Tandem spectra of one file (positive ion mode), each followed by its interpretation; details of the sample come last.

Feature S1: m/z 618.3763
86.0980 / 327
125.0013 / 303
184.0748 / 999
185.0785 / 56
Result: Best ion formula, uncertain: C31H57NO9P+. Confidence 0.62. RT = 3.4 min.
Assigned peaks: 184.0748 = C5H15NO4P+

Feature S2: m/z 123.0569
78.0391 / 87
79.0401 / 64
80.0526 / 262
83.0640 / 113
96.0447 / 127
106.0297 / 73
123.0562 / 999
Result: Mass differences fit NH3 to 106.0297. Formula: undetermined. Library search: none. RT = 3.8 min

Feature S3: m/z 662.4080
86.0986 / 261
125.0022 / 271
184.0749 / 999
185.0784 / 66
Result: Best ion formula, uncertain: C33H61NO10P+. RT = 3.5 min.
Assigned peaks: 184.0749 = C5H15NO4P+

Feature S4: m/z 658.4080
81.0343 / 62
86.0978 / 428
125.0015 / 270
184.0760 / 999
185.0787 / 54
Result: Best ion formula, uncertain: C32H62NNaO9P+. This ion alone may not settle the call. Confidence 0.64. RT = 3.7 min.
Assigned peaks: 184.0760 = C12H10NO+; 86.0978 = C5H12N+; 81.0343 = C5H5O+

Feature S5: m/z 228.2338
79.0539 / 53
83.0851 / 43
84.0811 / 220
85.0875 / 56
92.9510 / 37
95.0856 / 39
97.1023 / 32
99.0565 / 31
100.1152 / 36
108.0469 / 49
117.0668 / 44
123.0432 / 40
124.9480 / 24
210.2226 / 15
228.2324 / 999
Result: Ion formula C14H30NO+; adduct and structure open. This scan alone may not settle the call. Confidence 0.93. RT = 3.8 min.
Assigned peaks: 228.2324 = C14H30NO+ precursor; 210.2226 = C14H28N+ (H2O lost); 97.1023 = C7H13+; 95.0856 = C7H11+; 84.0811 = C5H10N+; 83.0851 = C6H11+; 79.0539 = C6H7+

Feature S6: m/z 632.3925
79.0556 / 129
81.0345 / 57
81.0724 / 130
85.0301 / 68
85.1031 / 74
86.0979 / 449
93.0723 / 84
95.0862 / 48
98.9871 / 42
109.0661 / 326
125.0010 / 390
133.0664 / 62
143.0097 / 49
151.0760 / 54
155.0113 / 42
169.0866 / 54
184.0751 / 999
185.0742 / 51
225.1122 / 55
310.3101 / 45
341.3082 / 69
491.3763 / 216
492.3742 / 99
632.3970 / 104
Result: Best ion formula, uncertain: C32H59NO9P+. Confidence 0.76. RT = 3.6 min.
Assigned peaks: 632.3970 = C32H59NO9P+ precursor; 491.3763 = C30H51O5+; 310.3101 = C20H40NO+; 225.1122 = C12H17O4+; 169.0866 = C9H13O3+; 155.0113 = C3H8O5P+; 151.0760 = C9H11O2+; 109.0661 = C7H9O+; 95.0862 = C7H11+; 81.0345 = C5H5O+; 79.0556 = C6H7+

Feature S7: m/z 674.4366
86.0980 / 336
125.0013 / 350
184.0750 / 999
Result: Best ion formula, uncertain: C35H65NO9P+. Confidence 0.90. RT = 3.5 min.
Assigned peaks: 184.0750 = C5H15NO4P+

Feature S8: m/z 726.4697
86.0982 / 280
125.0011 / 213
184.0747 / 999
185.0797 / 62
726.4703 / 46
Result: Best ion formula, uncertain: C39H69NO9P+. This ion alone may not settle the call. Confidence 0.69. RT = 3.8 min.
Assigned peaks: 726.4703 = C39H69NO9P+ precursor; 184.0747 = C5H15NO4P+

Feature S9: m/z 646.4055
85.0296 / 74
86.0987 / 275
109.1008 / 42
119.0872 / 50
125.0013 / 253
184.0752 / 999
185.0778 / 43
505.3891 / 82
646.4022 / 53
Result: Best ion formula, uncertain: C33H61NO9P+. Confidence 0.66. RT = 3.7 min.
Assigned peaks: 505.3891 = C31H53O5+; 109.1008 = C8H13+; 85.0296 = C4H5O2+

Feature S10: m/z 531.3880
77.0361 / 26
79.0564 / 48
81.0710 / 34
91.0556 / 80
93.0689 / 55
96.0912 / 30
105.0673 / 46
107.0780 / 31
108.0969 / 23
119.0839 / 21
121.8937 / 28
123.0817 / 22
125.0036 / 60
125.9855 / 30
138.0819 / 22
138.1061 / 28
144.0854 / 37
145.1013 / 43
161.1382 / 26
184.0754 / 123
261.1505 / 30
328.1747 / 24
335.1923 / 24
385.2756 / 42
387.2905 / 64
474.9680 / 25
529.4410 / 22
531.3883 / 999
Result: Small ions: 145.1013 C11H13+, 123.0817 C8H11O+, 91.0556 C7H7+, 81.0710 C6H9+. Formula: undetermined. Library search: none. RT = 3.5 min

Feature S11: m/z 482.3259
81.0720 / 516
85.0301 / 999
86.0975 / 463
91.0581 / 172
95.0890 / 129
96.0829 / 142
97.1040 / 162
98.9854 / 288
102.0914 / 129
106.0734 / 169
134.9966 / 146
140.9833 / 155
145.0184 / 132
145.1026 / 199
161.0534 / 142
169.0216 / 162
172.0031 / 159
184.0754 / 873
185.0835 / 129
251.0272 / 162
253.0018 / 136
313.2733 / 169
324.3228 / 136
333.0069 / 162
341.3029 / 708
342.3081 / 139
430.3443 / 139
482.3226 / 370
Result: Small ions: 145.1026 C11H13+, 86.0975 C5H12N+. Formula: undetermined. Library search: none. RT = 3.7 min

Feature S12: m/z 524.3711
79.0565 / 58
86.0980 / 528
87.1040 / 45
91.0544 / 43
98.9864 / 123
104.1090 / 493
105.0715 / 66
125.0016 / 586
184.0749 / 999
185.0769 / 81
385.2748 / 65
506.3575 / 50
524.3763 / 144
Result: Ion formula C26H55NO7P+; adduct and structure open. This scan alone may not settle the call. RT = 3.7 min

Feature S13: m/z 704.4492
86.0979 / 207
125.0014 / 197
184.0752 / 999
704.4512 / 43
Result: Tentatively the lipid PC 28:3;O2 (C36H66NO10P, [M+H]+). Confidence 0.66. RT = 3.5 min.
Assigned peaks: 704.4512 = C36H67NO10P+ precursor; 86.0979 = C5H12N+

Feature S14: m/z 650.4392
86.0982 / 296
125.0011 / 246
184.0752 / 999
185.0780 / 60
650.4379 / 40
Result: Tentatively the lipid PC 25:1;O (C33H65NO9P, [M]+). Confidence 0.69. RT = 3.6 min

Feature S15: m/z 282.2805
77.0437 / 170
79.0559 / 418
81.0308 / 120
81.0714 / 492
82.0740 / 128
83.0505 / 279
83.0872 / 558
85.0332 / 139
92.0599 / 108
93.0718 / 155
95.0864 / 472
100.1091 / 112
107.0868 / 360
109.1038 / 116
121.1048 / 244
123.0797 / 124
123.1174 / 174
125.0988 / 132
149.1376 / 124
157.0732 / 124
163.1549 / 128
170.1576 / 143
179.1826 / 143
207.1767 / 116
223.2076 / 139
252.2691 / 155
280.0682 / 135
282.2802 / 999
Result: Best ion formula, uncertain: C18H36NO+. This scan alone may not settle the call. Some main peaks are unassigned, so the spectrum may be mixed. RT = 3.8 min

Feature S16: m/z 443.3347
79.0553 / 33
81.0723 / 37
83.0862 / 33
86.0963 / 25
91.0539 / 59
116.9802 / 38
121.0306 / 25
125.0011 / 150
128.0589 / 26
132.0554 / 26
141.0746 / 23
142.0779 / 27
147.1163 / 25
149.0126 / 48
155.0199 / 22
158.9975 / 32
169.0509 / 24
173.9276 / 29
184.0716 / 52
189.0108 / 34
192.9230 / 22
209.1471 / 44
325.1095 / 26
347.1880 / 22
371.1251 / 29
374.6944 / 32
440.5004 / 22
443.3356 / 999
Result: Small ions: 132.0554 C7H6N3+, 91.0539 C7H7+, 86.0963 C5H12N+, 83.0862 C6H11+, 79.0553 C6H7+. Formula: undetermined. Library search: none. RT = 3.6 min

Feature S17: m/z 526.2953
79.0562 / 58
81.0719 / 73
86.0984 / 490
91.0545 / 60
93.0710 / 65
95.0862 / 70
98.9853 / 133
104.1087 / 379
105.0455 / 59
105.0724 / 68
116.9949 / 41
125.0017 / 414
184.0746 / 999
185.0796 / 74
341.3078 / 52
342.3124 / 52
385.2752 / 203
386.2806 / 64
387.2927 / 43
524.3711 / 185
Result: Ion formula C27H45NO7P+; adduct and structure open. This scan alone may not settle the call. RT = 3.8 min

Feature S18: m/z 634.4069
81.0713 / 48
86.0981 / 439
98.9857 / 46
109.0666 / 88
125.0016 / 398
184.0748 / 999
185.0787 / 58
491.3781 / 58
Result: Best ion formula, uncertain: C32H61NO9P+. This ion alone may not settle the call. Confidence 0.66. RT = 3.5 min.
Assigned peaks: 491.3781 = C30H51O5+; 184.0748 = C5H15NO4P+

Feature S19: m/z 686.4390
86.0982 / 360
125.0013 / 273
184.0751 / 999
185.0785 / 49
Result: Best ion formula, uncertain: C36H65NO9P+. Confidence 0.63. RT = 3.5 min

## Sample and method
Sample origin: Mus musculus
Instrument: maXis
Sample: material: heart tissue; health: acute Trypanosoma cruzi infection (Chagas disease)
Title: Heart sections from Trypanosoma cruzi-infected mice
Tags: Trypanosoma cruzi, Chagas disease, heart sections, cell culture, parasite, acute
